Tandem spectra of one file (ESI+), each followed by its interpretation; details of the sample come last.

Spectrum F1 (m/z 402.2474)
strong [>25%] at m/z 84.0442 [C4H6NO+] 102.0548 [C4H8NO2+] 125.0959 [C8H13O+] 130.0497 [C5H8NO3+] 148.0601 [C5H10NO4+] 272.1487 [C13H22NO5+ (loss of C7H14O2)].
weak [<25%] at m/z 55.0181 [C3H3O+] 55.0544 [C4H7+] 67.0543 69.0698 [C5H9+] 83.0853 95.0853 97.1010 [C7H13+] 107.0853 113.0958 131.0532 139.1115 142.1224 [C8H16NO+] 149.0638 153.1271 [C10H17O+] 177.0878 182.0961 [C13H12N+] 207.0986 217.0974 226.1432 244.1541 [C12H22NO4+ (loss of C8H14O3)] 245.0913 254.1381 [C13H20NO4+ (loss of C7H16O3)] 273.1523 286.1639 290.1591 [C13H24NO6+ (loss of C7H12O)] 293.0948 300.1795 [C15H26NO5+ (loss of C5H10O2)].
Call: Ion C20H36NO7+, likely [M+H]+ of C20H35NO7; structure open. Class: Carboxylic acids and derivatives. (p = 0.81). tR 348 s.

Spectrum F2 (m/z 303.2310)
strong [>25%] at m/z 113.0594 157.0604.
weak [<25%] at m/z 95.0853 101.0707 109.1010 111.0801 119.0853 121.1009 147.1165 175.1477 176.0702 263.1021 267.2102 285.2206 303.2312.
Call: Best ion formula, uncertain: C20H31O2+. Much of the strong signal is not assigned to this ion. tR 350 s.

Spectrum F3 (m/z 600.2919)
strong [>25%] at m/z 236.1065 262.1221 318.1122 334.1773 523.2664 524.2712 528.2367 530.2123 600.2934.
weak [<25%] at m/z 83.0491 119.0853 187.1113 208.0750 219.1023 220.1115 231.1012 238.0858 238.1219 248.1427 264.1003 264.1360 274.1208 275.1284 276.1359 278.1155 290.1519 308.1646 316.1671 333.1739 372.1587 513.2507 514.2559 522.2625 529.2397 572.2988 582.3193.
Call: Tentative formulas, best first: C34H43NNaO7+ 0.08. Low-mass fragments fit 119.0853 C9H11+, 83.0491 C5H7O+. tR 352 s.

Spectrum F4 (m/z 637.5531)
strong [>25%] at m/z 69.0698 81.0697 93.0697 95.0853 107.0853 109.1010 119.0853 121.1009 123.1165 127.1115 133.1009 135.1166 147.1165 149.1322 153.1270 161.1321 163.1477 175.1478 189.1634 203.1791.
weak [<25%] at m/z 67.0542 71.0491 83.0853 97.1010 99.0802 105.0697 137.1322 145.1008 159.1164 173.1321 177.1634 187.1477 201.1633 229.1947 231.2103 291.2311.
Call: Tentative formulas, best first: C43H73O3+ 0.78. The first would be C43H72O3 as [M+H]+. Assuming C43H73O3+: fragment formulas: 291.2311 C19H31O2+, 231.2103 C17H27+, 229.1947 C17H25+, 203.1791 C15H23+, 201.1633 C15H21+, 189.1634 C14H21+, 187.1477 C14H19+, 177.1634 C13H21+, 175.1478 C13H19+, 173.1321 C13H17+, 163.1477 C12H19+, 161.1321 C12H17+, 159.1164 C12H15+, 153.1270 C10H17O+, 149.1322 C11H17+, 147.1165 C11H15+, 145.1008 C11H13+, 137.1322 C10H17+, 135.1166 C10H15+, 133.1009 C10H13+, 127.1115 C8H15O+, 123.1165 C9H15+, 121.1009 C9H13+, 119.0853 C9H11+, 109.1010 C8H13+, 107.0853 C8H11+, 105.0697 C8H9+, 99.0802 C6H11O+, 97.1010 C7H13+, 95.0853 C7H11+, 93.0697 C7H9+, 83.0853 C6H11+, 81.0697 C6H9+, 71.0491 C4H7O+, 69.0698 C5H9+, 67.0542 C5H7+. tR 352 s.

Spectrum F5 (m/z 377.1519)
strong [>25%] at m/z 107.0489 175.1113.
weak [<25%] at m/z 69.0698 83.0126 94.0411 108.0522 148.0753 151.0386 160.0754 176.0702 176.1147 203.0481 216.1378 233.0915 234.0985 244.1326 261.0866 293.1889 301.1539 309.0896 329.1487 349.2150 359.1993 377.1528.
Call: Tentative formulas, best first: C19H25N2O4S+ 0.75. The first would be C19H24N2O4S as [M+H]+. Assuming C19H25N2O4S+: main product ions: 329.1487 C18H21N2O4+, 309.0896 C14H17N2O4S+, 233.0915 C12H13N2O3+, 216.1378 C14H18NO+, 175.1113 C12H15O+, 160.0754 C10H10NO+, 151.0386 C8H7O3+, 148.0753 C9H10NO+, 107.0489 C7H7O+, 69.0698 C5H9+. Mass differences fit CH4S to 329.1487, C5H8 to 309.0896. tR 352 s.

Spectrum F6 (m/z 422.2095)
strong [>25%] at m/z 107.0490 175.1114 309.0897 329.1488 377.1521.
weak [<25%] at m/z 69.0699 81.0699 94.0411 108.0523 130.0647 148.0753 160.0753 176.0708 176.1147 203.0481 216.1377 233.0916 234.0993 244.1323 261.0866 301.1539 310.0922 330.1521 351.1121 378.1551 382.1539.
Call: Tentative formulas, best first: C21H32N3O4S+ 0.37. Mass differences fit C2H7N to 377.1521. Low-mass fragments fit 107.0490 C7H7O+, 69.0699 C5H9+. tR 352 s.

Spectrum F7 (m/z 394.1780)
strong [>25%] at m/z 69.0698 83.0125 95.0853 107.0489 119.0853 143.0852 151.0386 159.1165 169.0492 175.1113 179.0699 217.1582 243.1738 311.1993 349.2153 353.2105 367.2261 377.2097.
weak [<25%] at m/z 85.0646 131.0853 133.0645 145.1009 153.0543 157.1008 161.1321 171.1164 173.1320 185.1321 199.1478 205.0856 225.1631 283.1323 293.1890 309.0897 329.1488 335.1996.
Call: Low-mass fragments fit 173.1320 C13H17+, 171.1164 C13H15+, 169.0492 C8H9O4+, 161.1321 C12H17+, 159.1165 C12H15+, 157.1008 C12H13+, 153.0543 C8H9O3+, 145.1009 C11H13+, 143.0852 C11H11+, 131.0853 C10H11+, 119.0853 C9H11+, 107.0489 C7H7O+, 95.0853 C7H11+, 85.0646 C5H9O+, 83.0125 C4H3O2+, 69.0698 C5H9+. tR 353 s.

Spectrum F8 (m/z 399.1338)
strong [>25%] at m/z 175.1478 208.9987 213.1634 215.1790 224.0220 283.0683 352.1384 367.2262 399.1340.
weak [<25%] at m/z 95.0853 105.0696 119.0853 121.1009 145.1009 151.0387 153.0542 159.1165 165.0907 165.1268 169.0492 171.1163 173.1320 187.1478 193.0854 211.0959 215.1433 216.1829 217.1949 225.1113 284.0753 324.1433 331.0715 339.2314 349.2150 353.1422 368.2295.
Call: Mass differences fit C5H8 to 331.0715. Low-mass fragments fit 173.1320 C13H17+, 171.1163 C13H15+, 169.0492 C8H9O4+, 165.0907 C10H13O2+, 159.1165 C12H15+, 153.0542 C8H9O3+, 145.1009 C11H13+, 121.1009 C9H13+, 119.0853 C9H11+, 105.0696 C8H9+, 95.0853 C7H11+. tR 353 s.

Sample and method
Source given for the study: Alternaria
MS platform: Q Exactive
Study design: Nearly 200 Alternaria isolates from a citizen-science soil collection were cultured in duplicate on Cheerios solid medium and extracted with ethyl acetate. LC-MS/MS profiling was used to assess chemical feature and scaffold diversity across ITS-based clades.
Material: fungal culture extract
Time: 3 weeks
Method: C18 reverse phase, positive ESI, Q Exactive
Extract: ethyl acetate
Dataset: Chemical and Genetic Fungal Diversity
